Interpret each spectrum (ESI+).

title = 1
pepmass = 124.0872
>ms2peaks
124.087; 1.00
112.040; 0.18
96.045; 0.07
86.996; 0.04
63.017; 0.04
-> Ion formula probably C6H10N3+. Retention time: 683 s.

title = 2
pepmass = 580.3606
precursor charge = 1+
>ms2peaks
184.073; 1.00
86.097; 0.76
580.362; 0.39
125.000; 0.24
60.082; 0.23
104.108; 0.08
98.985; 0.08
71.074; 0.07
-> Ion C28H55NO9P+, likely [M+H]+ of C28H54NO9P; structure open. Likely class: Glycerophospholipids. Retention time: 682 s.
Peak formulas, by exact mass: m/z 580.362 precursor; m/z 184.073 C5H15NO4P+; m/z 125.000 C2H6O4P+; m/z 104.108 C5H14NO+; m/z 98.985 H4O4P+; m/z 86.097 C5H12N+; m/z 60.082 C3H10N+

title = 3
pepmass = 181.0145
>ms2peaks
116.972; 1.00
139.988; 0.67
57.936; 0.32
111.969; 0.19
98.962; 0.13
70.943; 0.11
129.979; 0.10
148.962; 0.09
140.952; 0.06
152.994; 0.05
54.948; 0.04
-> Reads as inorganic or metal-containing ion. Retention time: 687 s.

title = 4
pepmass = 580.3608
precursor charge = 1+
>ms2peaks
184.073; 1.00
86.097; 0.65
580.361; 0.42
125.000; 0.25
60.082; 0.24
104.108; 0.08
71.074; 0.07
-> Ion C28H55NO9P+, likely [M+H]+ of C28H54NO9P; structure open. Retention time: 688 s.
Peak formulas, by exact mass: m/z 580.361 precursor; m/z 184.073 C5H15NO4P+; m/z 125.000 C2H6O4P+; m/z 104.108 C5H14NO+; m/z 86.097 C5H12N+; m/z 60.082 C3H10N+

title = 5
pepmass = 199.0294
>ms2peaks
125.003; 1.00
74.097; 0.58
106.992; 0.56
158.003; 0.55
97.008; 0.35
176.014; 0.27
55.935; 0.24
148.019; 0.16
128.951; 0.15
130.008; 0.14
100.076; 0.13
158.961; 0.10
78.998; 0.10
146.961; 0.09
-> Unassigned. Retention time: 689 s.

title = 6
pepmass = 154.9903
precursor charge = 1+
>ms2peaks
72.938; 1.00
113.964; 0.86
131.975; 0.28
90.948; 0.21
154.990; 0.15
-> Reads as inorganic or metal-containing ion. Retention time: 688 s.

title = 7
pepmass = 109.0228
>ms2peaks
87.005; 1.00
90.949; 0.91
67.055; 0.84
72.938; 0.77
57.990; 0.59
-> Reads as inorganic or metal-containing ion. A better scan would help confirm this. Retention time: 680 s.

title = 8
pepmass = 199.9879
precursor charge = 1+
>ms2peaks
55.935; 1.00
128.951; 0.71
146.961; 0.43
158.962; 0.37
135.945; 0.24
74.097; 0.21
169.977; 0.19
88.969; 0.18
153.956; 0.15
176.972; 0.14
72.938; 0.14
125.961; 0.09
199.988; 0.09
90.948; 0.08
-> Reads as inorganic or metal-containing ion. Retention time: 680 s.

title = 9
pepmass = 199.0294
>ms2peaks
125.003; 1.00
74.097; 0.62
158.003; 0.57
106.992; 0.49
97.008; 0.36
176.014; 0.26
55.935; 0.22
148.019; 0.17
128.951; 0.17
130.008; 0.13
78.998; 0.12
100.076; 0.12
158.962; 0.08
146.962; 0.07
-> Not annotated. Retention time: 683 s.

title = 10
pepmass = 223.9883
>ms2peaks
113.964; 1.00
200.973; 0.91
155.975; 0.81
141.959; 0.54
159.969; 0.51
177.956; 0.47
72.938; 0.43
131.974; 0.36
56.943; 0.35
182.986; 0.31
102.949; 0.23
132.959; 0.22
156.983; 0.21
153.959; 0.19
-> Reads as inorganic or metal-containing ion. Retention time: 681 s.

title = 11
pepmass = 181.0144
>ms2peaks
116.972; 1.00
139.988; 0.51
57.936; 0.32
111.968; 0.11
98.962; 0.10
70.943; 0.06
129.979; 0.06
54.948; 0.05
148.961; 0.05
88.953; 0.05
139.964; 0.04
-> Reads as inorganic or metal-containing ion. Retention time: 681 s.

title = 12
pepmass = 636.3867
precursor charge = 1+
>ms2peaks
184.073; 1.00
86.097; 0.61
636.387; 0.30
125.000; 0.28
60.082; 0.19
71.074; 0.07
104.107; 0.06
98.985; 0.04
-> Ion formula probably C31H59NO10P+. Retention time: 690 s.
Peak formulas, by exact mass: m/z 636.387 precursor; m/z 184.073 C5H15NO4P+; m/z 125.000 C2H6O4P+; m/z 104.107 C5H14NO+; m/z 98.985 H4O4P+; m/z 86.097 C5H12N+; m/z 60.082 C3H10N+

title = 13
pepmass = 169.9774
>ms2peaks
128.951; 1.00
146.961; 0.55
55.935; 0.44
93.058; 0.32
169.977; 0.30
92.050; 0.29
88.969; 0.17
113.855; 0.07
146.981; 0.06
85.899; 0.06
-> Reads as inorganic or metal-containing ion. Retention time: 681 s.

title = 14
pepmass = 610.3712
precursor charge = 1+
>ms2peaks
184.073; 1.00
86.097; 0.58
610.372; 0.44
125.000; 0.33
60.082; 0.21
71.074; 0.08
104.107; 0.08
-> Tentatively the lipid PC 21:1;O2 (C29H56NO10P, [M+H]+). Retention time: 684 s.
Peak formulas, by exact mass: m/z 610.372 precursor; m/z 184.073 C5H15NO4P+; m/z 125.000 C2H6O4P+; m/z 104.107 C5H14NO+; m/z 86.097 C5H12N+; m/z 60.082 C3H10N+

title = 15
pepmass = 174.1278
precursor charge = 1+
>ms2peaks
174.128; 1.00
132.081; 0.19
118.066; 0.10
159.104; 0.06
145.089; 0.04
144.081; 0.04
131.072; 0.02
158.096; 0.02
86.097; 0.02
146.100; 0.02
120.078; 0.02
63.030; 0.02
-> [M+H]+ of C12H15N, probably 2,2,4-Trimethyl-1,2-dihydroquinoline, CC1=CC(C)(C)Nc2ccccc21. Retention time: 682 s.
Candidates for C12H15N [M+H]+, with the chance of each: 0.86 2,2,4-Trimethyl-1,2-dihydroquinoline, CC1=CC(C)(C)Nc2ccccc21; 0.14 none of these
Peak formulas, by exact mass: m/z 174.128 precursor; m/z 159.104 C11H13N+•; m/z 158.096 C11H12N+ (CH4 lost); m/z 145.089 C10H11N+•; m/z 144.081 C10H10N+ (C2H6 lost); m/z 132.081 C9H10N+ (C3H6 lost); m/z 118.066 C8H8N+ (C4H8 lost); m/z 86.097 C5H12N+ (C7H4 lost)

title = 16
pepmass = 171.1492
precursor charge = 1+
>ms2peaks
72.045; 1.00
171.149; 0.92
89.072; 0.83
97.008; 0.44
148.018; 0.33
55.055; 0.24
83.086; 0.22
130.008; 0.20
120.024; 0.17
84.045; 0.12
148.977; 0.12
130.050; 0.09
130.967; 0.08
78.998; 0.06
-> Ion C9H19N2O+, likely [M+H]+ of C9H18N2O; structure open. Retention time: 683 s.
Candidates for C9H18N2O [M+H]+, with the chance of each: 0.43 3-Cyclohexyl-1,1-dimethylurea, CN(C)C(=O)NC1CCCCC1; 0.57 none of these
Peak formulas, by exact mass: m/z 171.149 precursor; m/z 89.072 C3H9N2O+ (C6H10 lost); m/z 84.045 C4H6NO+ (C5H13N lost); m/z 83.086 C6H11+ (C3H8N2O lost); m/z 72.045 C3H6NO+ (C6H13N lost); m/z 55.055 C4H7+ (C5H12N2O lost)

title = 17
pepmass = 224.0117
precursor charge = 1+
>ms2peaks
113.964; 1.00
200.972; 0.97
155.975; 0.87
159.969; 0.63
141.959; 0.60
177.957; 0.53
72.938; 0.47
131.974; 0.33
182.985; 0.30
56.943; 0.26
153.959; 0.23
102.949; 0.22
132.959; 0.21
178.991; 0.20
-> Reads as inorganic or metal-containing ion. Retention time: 681 s.

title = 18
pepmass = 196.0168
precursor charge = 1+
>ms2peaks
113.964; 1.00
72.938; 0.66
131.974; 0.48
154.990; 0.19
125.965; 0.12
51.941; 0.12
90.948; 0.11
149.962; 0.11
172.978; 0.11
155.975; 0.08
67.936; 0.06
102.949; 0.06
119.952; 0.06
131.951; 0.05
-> Reads as inorganic or metal-containing ion. Retention time: 683 s.

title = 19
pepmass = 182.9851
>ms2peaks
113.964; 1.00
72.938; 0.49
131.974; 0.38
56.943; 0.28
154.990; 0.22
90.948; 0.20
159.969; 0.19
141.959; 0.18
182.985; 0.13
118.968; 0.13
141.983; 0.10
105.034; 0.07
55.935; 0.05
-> Reads as inorganic or metal-containing ion. Retention time: 678 s.

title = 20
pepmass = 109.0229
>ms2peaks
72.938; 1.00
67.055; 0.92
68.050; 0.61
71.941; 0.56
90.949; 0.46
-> Reads as inorganic or metal-containing ion. A better scan would help confirm this. Retention time: 686 s.

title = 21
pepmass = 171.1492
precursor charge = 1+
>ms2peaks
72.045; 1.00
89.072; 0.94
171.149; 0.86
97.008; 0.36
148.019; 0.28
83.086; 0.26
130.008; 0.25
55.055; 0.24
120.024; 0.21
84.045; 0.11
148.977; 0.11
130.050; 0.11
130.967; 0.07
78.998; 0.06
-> Ion C9H19N2O+, likely [M+H]+ of C9H18N2O; structure open. Retention time: 690 s.
Candidates for C9H18N2O [M+H]+, with the chance of each: 0.43 3-Cyclohexyl-1,1-dimethylurea, CN(C)C(=O)NC1CCCCC1; 0.57 none of these
Peak formulas, by exact mass: m/z 171.149 precursor; m/z 89.072 C3H9N2O+ (C6H10 lost); m/z 84.045 C4H6NO+ (C5H13N lost); m/z 83.086 C6H11+ (C3H8N2O lost); m/z 72.045 C3H6NO+ (C6H13N lost); m/z 55.055 C4H7+ (C5H12N2O lost)

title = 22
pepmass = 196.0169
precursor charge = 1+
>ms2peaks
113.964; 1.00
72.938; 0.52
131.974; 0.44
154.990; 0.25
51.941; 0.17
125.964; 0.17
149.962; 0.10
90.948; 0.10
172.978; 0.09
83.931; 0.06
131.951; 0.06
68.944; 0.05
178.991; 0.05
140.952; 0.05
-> Reads as inorganic or metal-containing ion. Retention time: 689 s.

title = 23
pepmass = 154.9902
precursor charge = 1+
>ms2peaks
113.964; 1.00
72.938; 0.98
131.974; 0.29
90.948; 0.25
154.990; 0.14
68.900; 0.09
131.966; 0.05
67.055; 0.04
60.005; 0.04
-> Reads as inorganic or metal-containing ion. Retention time: 683 s.

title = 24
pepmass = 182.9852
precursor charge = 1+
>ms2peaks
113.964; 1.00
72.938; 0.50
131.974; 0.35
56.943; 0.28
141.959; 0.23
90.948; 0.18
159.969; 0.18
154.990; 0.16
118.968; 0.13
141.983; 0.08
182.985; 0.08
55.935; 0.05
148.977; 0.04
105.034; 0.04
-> Reads as inorganic or metal-containing ion. Retention time: 684 s.

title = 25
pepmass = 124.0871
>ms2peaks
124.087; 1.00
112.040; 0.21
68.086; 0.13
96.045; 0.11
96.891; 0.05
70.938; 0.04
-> Ion formula probably C6H10N3+. Retention time: 677 s.

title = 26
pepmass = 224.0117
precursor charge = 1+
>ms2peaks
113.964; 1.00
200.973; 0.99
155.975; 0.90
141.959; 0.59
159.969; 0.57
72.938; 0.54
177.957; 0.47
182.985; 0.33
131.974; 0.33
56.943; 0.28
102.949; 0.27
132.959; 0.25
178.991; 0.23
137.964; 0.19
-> Reads as inorganic or metal-containing ion. Retention time: 687 s.

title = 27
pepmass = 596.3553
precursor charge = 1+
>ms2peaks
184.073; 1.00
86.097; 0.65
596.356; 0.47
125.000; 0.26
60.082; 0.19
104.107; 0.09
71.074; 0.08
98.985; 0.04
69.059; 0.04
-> Probably PC 20:1;O2, C28H54NO10P, as [M+H]+. Retention time: 678 s.
Peak formulas, by exact mass: m/z 596.356 precursor; m/z 184.073 C5H15NO4P+; m/z 125.000 C2H6O4P+; m/z 104.107 C5H14NO+; m/z 98.985 H4O4P+; m/z 86.097 C5H12N+; m/z 60.082 C3H10N+

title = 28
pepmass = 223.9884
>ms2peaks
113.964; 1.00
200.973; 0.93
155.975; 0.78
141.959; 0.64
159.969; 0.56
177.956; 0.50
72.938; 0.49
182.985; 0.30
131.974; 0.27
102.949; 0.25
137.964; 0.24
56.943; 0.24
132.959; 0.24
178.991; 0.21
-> Reads as inorganic or metal-containing ion. Retention time: 687 s.

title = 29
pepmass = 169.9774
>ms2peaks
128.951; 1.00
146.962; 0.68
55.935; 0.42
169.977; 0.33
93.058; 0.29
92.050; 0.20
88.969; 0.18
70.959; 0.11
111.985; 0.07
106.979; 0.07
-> Reads as inorganic or metal-containing ion. Retention time: 688 s.

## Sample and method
Source: Mus musculus domesticus
MS platform: Q Exactive
Sample: material: serum
Study: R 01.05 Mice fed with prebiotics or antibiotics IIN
